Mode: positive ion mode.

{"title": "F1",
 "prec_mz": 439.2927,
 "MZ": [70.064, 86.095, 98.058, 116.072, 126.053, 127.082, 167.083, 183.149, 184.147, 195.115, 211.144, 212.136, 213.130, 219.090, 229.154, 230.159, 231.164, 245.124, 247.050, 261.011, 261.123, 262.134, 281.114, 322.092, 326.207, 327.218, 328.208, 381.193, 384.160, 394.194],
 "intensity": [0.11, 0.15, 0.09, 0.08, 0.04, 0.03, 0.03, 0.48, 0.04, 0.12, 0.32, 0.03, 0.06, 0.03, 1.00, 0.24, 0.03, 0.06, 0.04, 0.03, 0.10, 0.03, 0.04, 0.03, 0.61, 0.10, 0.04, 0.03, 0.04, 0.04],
 "label": ["C4H8N+", "C5H12N+", "", "C5H10NO2+", "", "", "", "C10H19N2O+", "", "", "C11H19N2O2+", "", "", "", "C11H21N2O3+", "", "", "C9H17N4O4+ (C13H22O lost)", "", "", "", "", "", "", "C16H28N3O4+ (C6H11NO lost)", "", "", "", "", ""]}
Result: Tentative composition C22H39N4O5+. This scan alone may not settle the call. (p = 0.55). Elutes at 2.8 min.

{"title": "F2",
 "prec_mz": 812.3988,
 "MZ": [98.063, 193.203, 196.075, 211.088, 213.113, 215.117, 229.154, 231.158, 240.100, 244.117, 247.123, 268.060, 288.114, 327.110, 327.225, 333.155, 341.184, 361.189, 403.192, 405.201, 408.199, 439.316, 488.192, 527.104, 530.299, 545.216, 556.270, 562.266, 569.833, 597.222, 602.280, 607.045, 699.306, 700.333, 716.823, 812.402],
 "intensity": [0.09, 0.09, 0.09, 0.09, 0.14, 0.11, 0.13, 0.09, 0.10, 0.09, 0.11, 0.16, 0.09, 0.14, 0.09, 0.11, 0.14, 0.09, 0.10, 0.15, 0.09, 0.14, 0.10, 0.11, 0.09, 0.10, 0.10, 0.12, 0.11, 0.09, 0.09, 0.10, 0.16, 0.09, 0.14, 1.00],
 "label": ["", "", "", "C13H11N2O+", "", "", "", "", "", "", "", "", "", "", "", "", "", "", "", "", "", "", "", "C26H20N2NaO9+", "", "", "", "", "", "", "", "", "", "", "", "C41H55N7NaO9+ precursor"]}
Result: Tentatively CCC(C)C(NC(=O)C1CCCN1C(=O)CNC(=O)C1CCCN1C(=O)C(Cc1ccccc1)NC(=O)C1CCCN1C(=O)C(N)Cc1ccc(O)cc1)C(=O)O or a related isomer (C41H55N7O9, [M+Na]+). Another ion of the same compound would help confirm this. (p = 0.58). Elutes at 2.9 min.

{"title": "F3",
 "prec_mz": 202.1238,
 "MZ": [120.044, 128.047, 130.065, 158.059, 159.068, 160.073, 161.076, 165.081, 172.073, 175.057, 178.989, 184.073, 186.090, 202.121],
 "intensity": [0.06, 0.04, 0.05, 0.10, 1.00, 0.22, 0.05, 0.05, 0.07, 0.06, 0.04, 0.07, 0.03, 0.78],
 "label": ["C7H6NO+ (C6H10 lost)", "", "C9H8N+ (C4H8O lost)", "C10H8NO+ (C3H8 lost)", "", "", "", "", "", "", "", "", "", "C13H16NO+ precursor"]}
Result: Likely 2-butyl-1H-quinolin-4-one, CCCCc1cc(=O)c2ccccc2[nH]1 (C13H15NO, [M+H]+). Likely class: Quinolines and derivatives. (p = 0.74). Elutes at 2.8 min.
Possible structures for C13H15NO [M+H]+ (probability): 2-butyl-1H-quinolin-4-one, CCCCc1cc(=O)c2ccccc2[nH]1: 0.74 | 2-(2-methylpropyl)-1H-quinolin-4-one, CC(C)Cc1cc(=O)c2ccccc2[nH]1: 0.03 | not listed: 0.23

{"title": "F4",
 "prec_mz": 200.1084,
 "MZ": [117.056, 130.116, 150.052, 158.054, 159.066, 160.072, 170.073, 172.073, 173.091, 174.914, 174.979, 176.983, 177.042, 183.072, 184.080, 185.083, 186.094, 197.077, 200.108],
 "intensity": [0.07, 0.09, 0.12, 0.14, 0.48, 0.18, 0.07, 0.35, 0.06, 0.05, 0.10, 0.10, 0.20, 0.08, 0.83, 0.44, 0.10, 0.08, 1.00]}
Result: Probably not a sample metabolite as such: calcium adduct ion, CaC9H20O2+. (p = 0.57). Elutes at 2.7 min.

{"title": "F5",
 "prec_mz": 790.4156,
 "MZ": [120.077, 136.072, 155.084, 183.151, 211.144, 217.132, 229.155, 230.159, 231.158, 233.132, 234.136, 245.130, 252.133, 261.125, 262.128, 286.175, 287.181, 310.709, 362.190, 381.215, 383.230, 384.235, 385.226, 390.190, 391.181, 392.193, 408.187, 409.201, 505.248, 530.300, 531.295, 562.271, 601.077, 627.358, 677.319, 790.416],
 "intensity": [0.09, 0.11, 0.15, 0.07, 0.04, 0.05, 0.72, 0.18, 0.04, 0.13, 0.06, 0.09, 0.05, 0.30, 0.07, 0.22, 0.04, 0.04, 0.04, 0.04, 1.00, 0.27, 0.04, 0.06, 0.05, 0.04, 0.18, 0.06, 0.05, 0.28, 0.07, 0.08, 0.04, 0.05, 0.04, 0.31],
 "label": ["C3H10N3O2+", "C3H10N3O3+", "C12H11+", "C10H19N2O+", "C11H19N2O2+", "", "C11H21N2O3+", "", "", "C18H17+", "", "", "", "", "", "", "", "", "", "", "", "", "", "", "", "", "", "", "", "", "", "", "", "", "C36H45N4O9+ (C5H11N3 lost)", "C41H56N7O9+ precursor"]}
Result: Tentatively CCC(C)C(NC(=O)C1CCCN1C(=O)CNC(=O)C1CCCN1C(=O)C(Cc1ccccc1)NC(=O)C1CCCN1C(=O)C(N)Cc1ccc(O)cc1)C(=O)O or a related isomer (C41H55N7O9, [M+H]+). (p = 0.69). Elutes at 2.9 min.
Possible structures for C41H55N7O9 [M+H]+ (probability): CCC(C)C(NC(=O)C1CCCN1C(=O)CNC(=O)C1CCCN1C(=O)C(Cc1ccccc1)NC(=O)C1CCCN1C(=O)C(N)Cc1ccc(O)cc1)C(=O)O: 0.69 | not listed: 0.31

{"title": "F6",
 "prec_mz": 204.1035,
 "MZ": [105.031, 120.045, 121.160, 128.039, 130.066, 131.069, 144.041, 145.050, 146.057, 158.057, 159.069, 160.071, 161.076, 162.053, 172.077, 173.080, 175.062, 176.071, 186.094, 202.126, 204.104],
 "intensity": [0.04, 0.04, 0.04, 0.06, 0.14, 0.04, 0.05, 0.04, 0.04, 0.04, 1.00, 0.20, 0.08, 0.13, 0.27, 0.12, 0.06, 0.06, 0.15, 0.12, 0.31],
 "label": ["", "", "", "", "C9H8N+ (C3H6O2 lost)", "", "", "", "", "", "", "", "", "", "C11H10NO+ (CH4O lost)", "", "", "C10H10NO2+ (C2H4 lost)", "", "", "C12H14NO2+ precursor"]}
Result: Tentatively 1-hydroxy-2-propylquinolin-4-one, CCCc1cc(=O)c2ccccc2n1O (C12H13NO2, [M+H]+). (p = 0.51). Elutes at 2.7 min.
Possible structures for C12H13NO2 [M+H]+ (probability): 1-hydroxy-2-propylquinolin-4-one, CCCc1cc(=O)c2ccccc2n1O: 0.51 | not listed: 0.49

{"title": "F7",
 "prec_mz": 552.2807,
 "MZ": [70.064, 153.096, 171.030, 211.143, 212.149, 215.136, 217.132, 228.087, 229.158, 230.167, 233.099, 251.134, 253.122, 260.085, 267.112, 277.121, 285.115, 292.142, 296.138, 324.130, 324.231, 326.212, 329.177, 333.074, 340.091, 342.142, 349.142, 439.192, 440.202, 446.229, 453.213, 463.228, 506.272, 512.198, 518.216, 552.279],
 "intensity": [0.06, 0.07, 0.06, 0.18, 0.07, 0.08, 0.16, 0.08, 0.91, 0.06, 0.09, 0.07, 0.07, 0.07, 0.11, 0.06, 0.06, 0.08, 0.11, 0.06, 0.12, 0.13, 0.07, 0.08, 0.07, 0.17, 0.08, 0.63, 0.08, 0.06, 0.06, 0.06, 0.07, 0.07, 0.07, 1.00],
 "label": ["C4H8N+", "", "", "", "", "C8H20N2NaO3+", "", "", "", "C14H20N3+", "", "", "", "", "", "", "", "", "", "", "", "", "", "C18H14NaO5+", "", "", "", "C21H28N4NaO5+ (C6H11NO lost)", "", "", "", "", "C26H37N5NaO4+ (CH2O2 lost)", "", "", "C27H39N5NaO6+ precursor"]}
Result: Tentatively CCC(C)C(NC(=O)C1CCCN1C(=O)CNC(=O)C1CCCN1C(=O)C(N)Cc1ccccc1)C(=O)O or a related isomer (C27H39N5O6, [M+Na]+). Another ion of the same compound would help confirm this. (p = 0.51). Elutes at 2.8 min.

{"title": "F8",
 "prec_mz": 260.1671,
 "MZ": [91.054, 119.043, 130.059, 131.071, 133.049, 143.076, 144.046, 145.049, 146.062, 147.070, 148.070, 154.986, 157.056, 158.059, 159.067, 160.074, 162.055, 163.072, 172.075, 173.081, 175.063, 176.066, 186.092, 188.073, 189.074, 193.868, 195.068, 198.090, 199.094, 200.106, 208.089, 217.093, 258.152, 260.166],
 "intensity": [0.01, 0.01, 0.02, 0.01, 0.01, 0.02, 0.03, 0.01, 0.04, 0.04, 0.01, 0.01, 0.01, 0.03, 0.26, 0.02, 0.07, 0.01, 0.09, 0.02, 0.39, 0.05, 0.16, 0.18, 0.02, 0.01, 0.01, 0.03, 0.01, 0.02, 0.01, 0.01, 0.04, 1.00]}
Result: Probably not a sample metabolite as such: calcium adduct ion, CaC15H26N+. (p = 0.82). Elutes at 3.2 min.

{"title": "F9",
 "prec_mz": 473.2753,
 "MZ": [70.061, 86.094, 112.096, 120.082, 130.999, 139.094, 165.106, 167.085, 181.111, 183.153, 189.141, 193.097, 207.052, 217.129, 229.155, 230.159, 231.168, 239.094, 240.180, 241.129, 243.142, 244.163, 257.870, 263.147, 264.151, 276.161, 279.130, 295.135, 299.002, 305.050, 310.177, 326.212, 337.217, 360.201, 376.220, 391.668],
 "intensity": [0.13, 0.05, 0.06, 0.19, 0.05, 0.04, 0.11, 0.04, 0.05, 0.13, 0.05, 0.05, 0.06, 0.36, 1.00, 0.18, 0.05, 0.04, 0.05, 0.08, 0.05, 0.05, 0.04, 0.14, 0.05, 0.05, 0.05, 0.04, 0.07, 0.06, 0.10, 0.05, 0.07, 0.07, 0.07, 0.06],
 "label": ["", "", "", "C8H10N+", "C4H3O5+", "", "", "C13H11+", "", "", "", "C10H13N2O2+", "C8H7N4O3+", "C8H17N4O3+", "C11H21N2O3+", "", "C11H23N2O3+", "C13H11N4O+", "", "C10H17N4O3+", "C10H19N4O3+", "C11H22N3O3+", "", "", "", "C16H22NO3+ (C9H15N3O2 lost)", "", "C19H19O3+ (C6H18N4O2 lost)", "", "", "", "C21H28NO2+ (C4H9N3O3 lost)", "C23H29O2+ (C2H8N4O3 lost)", "", "C20H30N3O4+ (C5H7NO lost)", ""]}
Result: Likely formula C25H36N4O5 ([M+H]+, ion C25H37N4O5+). This scan alone may not settle the call. (p = 0.93). Elutes at 2.7 min.
Possible structures for C25H36N4O5 [M+H]+ (probability): CCC(C)C(NC(=O)C1CCCN1C(=O)C(Cc1ccccc1)NC(=O)C1CCCN1)C(=O)O (in silico): 0.17 | CC(C)CC(NC(=O)C1CCCN1C(=O)C(Cc1ccccc1)NC(=O)C1CCCN1)C(=O)O (in silico): 0.03 | not listed: 0.80

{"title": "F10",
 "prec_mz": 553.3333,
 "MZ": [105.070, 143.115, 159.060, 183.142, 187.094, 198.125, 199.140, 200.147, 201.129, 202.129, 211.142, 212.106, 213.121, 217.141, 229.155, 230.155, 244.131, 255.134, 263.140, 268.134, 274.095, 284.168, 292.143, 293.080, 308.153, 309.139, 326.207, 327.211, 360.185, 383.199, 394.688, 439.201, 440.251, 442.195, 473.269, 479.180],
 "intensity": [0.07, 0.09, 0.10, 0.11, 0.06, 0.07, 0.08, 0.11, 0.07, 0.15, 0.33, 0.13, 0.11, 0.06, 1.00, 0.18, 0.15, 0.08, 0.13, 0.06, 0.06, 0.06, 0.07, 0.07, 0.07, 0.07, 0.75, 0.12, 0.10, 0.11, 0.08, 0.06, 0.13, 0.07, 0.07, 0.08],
 "label": ["C8H9+", "", "", "", "", "", "", "", "C14H17O+", "C7H16N5O2+", "", "", "", "", "C11H21N2O3+", "C15H20NO+", "", "", "C14H19N2O3+", "C17H18NO2+", "", "", "", "", "C10H22N5O6+", "C10H21N4O7+", "C16H28N3O4+", "", "C14H26N5O6+ (C12H19NO lost)", "C16H27N6O5+ (C10H18O2 lost)", "", "", "", "", "", ""]}
Result: Tentatively CCC(C)C(NC(=O)C(N)CC(N)=O)C(=O)N1CCCC1C(=O)N1CCCC1C(=O)NC(CC(C)C)C(=O)O or a related isomer (C26H44N6O7, [M+H]+). This scan alone may not settle the call. (p = 0.52). Elutes at 2.7 min.
Possible structures for C26H44N6O7 [M+H]+ (probability): CCC(C)C(NC(=O)C(N)CC(N)=O)C(=O)N1CCCC1C(=O)N1CCCC1C(=O)NC(CC(C)C)C(=O)O: 0.28 | CCC(C)C(NC(=O)C1CCCN1C(=O)C1CCCN1C(=O)C(NC(=O)C(N)CC(N)=O)C(C)CC)C(=O)O (in silico): 0.08 | not listed: 0.64

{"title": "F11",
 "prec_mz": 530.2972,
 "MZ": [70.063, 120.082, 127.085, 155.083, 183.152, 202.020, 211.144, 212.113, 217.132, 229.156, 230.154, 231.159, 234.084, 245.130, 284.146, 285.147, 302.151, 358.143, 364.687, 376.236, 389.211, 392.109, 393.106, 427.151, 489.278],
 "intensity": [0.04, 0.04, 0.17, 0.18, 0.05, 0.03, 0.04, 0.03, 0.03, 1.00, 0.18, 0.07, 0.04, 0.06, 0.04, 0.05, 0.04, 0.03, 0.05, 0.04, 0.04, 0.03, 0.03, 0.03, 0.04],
 "label": ["C4H8N+", "", "", "C7H11N2O2+", "", "", "", "", "", "", "C15H20NO+", "", "", "", "", "", "C16H20N3O3+", "", "", "", "", "", "", "", ""]}
Result: Tentatively CCC(C)C(NC(=O)C1CCCN1C(=O)CNC(=O)C1CCCN1C(=O)C(N)Cc1ccccc1)C(=O)O or a related isomer (C27H39N5O6, [M+H]+). This scan alone may not settle the call. (p = 0.51). Elutes at 2.9 min.
Possible structures for C27H39N5O6 [M+H]+ (probability): CCC(C)C(NC(=O)C1CCCN1C(=O)CNC(=O)C1CCCN1C(=O)C(N)Cc1ccccc1)C(=O)O: 0.29 | CC(C)CC(NC(=O)C1CCCN1C(=O)CNC(=O)C1CCCN1C(=O)C(N)Cc1ccccc1)C(=O)O (in silico): 0.07 | CCC(C)C(NC(=O)C1CCCN1C(=O)C(Cc1ccccc1)NC(=O)C1CCCN1C(=O)CN)C(=O)O: 0.03 | not listed: 0.61

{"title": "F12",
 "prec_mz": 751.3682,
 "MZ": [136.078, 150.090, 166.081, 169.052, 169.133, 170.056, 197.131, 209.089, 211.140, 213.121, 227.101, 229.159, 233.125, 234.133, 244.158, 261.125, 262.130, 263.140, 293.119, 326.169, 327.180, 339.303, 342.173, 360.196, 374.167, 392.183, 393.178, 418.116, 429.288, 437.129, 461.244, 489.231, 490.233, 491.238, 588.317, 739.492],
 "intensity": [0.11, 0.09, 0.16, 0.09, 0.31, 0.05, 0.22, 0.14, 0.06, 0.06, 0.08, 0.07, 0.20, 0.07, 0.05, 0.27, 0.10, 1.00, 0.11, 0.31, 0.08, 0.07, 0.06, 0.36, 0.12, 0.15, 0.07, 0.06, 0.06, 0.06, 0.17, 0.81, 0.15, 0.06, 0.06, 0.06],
 "label": ["", "C9H12NO+", "C4H12N3O4+", "C9H5N4+", "C9H17N2O+", "C6H8N3O3+", "", "", "C6H19N4O4+", "", "", "C16H21O+", "C8H17N4O4+", "", "C13H18N5+", "", "", "", "", "", "", "", "", "", "", "", "", "", "", "C18H21N4O9+", "", "", "", "", "", ""]}
Result: Tentative composition C38H51N6O10+. This scan alone may not settle the call. (p = 0.66). Elutes at 2.7 min.
Possible structures for C38H50N6O10 [M+H]+ (probability): CC(C)C(NC(=O)C1CCCN1C(=O)C(N)Cc1ccc(O)cc1)C(=O)NC(CCC(=O)O)C(=O)N1CCCC1C(=O)NC(Cc1ccccc1)C(=O)O: 0.49 | not listed: 0.51

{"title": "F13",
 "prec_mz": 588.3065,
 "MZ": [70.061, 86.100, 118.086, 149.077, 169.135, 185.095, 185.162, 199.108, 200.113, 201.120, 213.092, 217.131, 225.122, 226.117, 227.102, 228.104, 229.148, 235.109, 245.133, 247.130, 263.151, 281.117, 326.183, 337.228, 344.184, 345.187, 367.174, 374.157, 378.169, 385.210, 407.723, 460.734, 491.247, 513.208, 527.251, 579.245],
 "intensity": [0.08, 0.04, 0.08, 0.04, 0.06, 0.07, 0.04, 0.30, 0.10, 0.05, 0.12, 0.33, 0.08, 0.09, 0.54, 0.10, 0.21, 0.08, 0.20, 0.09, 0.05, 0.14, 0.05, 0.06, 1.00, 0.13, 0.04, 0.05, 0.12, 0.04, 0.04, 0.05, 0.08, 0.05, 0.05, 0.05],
 "label": ["", "", "C5H12NO2+", "", "C9H17N2O+", "C13H13O+", "", "C9H15N2O3+", "", "", "C14H13O2+", "", "", "C10H16N3O3+", "C10H15N2O4+", "", "", "", "C19H17+", "C10H19N2O5+", "", "C18H17O3+", "", "C22H29N2O+", "", "", "", "", "", "", "", "", "C24H35N4O7+ (C5H7NO lost)", "", "C27H35N4O7+ (C2H7NO lost)", ""]}
Result: Likely formula C29H41N5O8 ([M+H]+, ion C29H42N5O8+). This scan alone may not settle the call. (p = 0.78). Elutes at 2.6 min.

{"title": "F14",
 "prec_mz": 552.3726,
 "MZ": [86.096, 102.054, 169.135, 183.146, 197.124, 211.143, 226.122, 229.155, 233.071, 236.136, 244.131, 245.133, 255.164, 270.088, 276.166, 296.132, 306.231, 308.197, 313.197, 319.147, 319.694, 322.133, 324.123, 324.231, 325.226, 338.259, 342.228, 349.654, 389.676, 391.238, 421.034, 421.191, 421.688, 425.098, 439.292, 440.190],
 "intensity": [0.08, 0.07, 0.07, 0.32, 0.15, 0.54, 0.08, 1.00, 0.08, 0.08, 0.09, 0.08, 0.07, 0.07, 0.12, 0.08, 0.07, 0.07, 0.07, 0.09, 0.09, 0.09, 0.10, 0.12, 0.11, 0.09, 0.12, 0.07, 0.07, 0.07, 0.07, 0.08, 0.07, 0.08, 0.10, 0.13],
 "label": ["C5H12N+", "", "C9H17N2O+", "", "C5H17N4O4+", "C11H19N2O2+", "C15H16NO+", "C11H21N2O3+", "C15H9N2O+", "C7H18N5O4+", "", "C19H17+", "C8H23N4O5+", "", "C10H22N5O4+", "", "", "C16H26N3O3+", "", "", "", "", "C14H18N3O6+", "C17H30N3O3+", "C16H29N4O3+", "C17H32N5O2+", "C18H32NO5+", "", "", "", "", "", "", "", "", ""]}
Result: Tentative composition C28H50N5O6+. (p = 0.58). Elutes at 2.9 min.
Possible structures for C28H49N5O6 [M+H]+ (probability): CCC(C)C(N)C(=O)N1CCCC1C(=O)NC(C(=O)N1CCCC1C(=O)NC(C(=O)O)C(C)CC)C(C)CC (in silico): 0.13 | not listed: 0.87

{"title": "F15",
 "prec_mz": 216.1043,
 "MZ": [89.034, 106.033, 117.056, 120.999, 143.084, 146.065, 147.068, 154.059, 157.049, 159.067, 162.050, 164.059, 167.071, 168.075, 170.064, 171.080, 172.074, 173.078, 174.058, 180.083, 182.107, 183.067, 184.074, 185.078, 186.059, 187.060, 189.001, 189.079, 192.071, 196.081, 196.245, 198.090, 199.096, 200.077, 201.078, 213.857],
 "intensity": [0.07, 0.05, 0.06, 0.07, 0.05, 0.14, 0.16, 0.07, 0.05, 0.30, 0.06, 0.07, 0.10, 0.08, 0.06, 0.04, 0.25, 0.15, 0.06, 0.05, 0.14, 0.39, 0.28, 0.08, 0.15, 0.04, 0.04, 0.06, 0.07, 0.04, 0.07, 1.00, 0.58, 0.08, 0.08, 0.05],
 "label": ["", "", "", "", "C11H11+ (C2H3NO2 lost)", "", "", "", "", "", "", "", "", "", "", "C12H11O+ (CH3NO lost)", "C11H10NO+ (C2H4O lost)", "", "", "C13H10N+ (2 H2O lost)", "", "", "C12H10NO+ (CH4O lost)", "", "", "", "", "", "", "", "", "C13H12NO+ (H2O lost)", "", "", "", ""]}
Result: Tentative composition C13H14NO2+. This scan alone may not settle the call. (p = 0.87). Elutes at 2.8 min.

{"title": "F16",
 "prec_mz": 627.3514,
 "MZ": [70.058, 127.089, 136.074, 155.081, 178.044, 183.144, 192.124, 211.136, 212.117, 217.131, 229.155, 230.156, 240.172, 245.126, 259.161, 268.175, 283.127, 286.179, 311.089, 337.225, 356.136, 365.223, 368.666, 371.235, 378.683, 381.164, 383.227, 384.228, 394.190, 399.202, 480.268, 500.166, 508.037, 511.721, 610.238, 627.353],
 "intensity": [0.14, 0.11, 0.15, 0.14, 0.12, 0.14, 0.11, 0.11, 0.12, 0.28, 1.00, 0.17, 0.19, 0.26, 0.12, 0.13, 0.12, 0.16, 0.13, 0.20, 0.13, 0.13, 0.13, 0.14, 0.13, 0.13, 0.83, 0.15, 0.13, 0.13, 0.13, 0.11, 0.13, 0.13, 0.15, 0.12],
 "label": ["", "", "", "C7H11N2O2+", "", "", "", "", "C13H14N3+", "C8H17N4O3+", "C11H21N2O3+", "", "", "", "", "", "", "", "", "", "C17H18N5O4+", "C23H29N2O2+", "", "", "", "", "", "", "", "", "", "", "", "", "", "C32H47N6O7+ precursor"]}
Result: Tentatively Isoleucine, L-prolyl-phenylalanyl-prolylglycyl-prolyl-, CCC(C)C(NC(=O)C1CCCN1C(=O)CNC(=O)C1CCCN1C(=O)C(Cc1ccccc1)NC(=O)C1CCCN1)C(=O)O or a related isomer (C32H46N6O7, [M+H]+). (p = 0.68). Elutes at 2.8 min.
Possible structures for C32H46N6O7 [M+H]+ (probability): Isoleucine, L-prolyl-phenylalanyl-prolylglycyl-prolyl-, CCC(C)C(NC(=O)C1CCCN1C(=O)CNC(=O)C1CCCN1C(=O)C(Cc1ccccc1)NC(=O)C1CCCN1)C(=O)O: 0.68 | not listed: 0.32

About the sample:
Organism: Pseudomonas aeruginosa
Mass spectrometer: microTOF LC
Run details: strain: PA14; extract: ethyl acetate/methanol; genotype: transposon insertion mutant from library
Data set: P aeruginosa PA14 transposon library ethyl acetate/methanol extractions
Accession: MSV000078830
